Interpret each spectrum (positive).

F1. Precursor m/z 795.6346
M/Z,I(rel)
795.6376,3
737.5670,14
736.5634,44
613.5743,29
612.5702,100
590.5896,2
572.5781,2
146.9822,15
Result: Likely formula C44H89N2O6P ([M+Na]+, ion C44H89N2NaO6P+). Likely class: Sphingolipids. Estimated probability 0.78. Elutes at 1361 s.
Assigned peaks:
- 795.6376 C44H89N2NaO6P+ (precursor)
- 736.5634 C41H80NNaO6P+ (loss of C3H9N)
- 146.9822 C2H5NaO4P+

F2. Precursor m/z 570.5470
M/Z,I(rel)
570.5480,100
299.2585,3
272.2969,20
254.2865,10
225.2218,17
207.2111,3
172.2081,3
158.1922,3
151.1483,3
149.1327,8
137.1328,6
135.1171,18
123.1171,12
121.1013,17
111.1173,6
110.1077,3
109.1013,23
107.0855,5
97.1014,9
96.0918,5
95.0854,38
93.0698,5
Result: Tentative composition C35H72NO4+. This scan alone may not settle the call. Estimated probability 0.76. Elutes at 1363 s.
Assigned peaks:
- 570.5480 C35H72NO4+ (precursor)
- 299.2585 C18H35O3+
- 225.2218 C15H29O+
- 207.2111 C15H27+
- 151.1483 C11H19+
- 149.1327 C11H17+
- 137.1328 C10H17+
- 135.1171 C10H15+
- 123.1171 C9H15+
- 121.1013 C9H13+
- 111.1173 C8H15+
- 109.1013 C8H13+
- 107.0855 C8H11+
- 97.1014 C7H13+
- 95.0854 C7H11+
- 93.0698 C7H9+

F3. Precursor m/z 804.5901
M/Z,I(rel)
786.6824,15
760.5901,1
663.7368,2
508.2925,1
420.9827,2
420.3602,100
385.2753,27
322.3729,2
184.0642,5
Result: Composition C47H83NO7P+; not identified further. Likely class: Glycerophospholipids. This scan alone may not settle the call. Estimated probability 0.98. Elutes at 1368 s.
Assigned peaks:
- 420.3602 C23H51NO3P+
- 385.2753 C25H37O3+

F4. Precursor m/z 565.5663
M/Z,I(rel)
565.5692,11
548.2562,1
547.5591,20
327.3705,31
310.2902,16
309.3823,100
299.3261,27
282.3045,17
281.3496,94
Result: Tentative composition C36H73N2O2+. This scan alone may not settle the call. Much of the strong signal is not assigned to this ion. Elutes at 1370 s.

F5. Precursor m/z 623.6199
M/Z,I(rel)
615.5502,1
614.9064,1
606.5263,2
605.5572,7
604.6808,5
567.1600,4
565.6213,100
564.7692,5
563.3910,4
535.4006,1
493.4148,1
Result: Likely inorganic or metal-containing ion. This scan alone may not settle the call. Estimated probability 0.78. Elutes at 1371 s.

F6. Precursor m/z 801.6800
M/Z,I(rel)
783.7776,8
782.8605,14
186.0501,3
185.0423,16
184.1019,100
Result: Tentatively the lipid SM 41:1;O2 (C46H93N2O6P, [M+H]+). This ion alone may not settle the call. Estimated probability 0.54. Elutes at 1372 s.

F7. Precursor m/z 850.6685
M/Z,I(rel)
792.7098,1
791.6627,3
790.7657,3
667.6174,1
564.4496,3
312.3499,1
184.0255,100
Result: Composition C50H93NO7P+; not identified further. This scan alone may not settle the call. Elutes at 1373 s.

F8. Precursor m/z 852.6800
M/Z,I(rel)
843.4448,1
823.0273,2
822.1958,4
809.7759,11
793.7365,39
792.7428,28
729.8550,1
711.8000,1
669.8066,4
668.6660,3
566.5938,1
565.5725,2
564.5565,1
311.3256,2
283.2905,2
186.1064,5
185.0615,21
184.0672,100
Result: Composition C50H95NO7P+; not identified further. This scan alone may not settle the call. Elutes at 1375 s.

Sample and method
Sample origin: Homo sapiens
Mass spectrometer: LTQ Velos ETD
Material: blood plasma
Clinical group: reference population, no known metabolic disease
Method: LC-MS/MS lipidomics positive mode
Study: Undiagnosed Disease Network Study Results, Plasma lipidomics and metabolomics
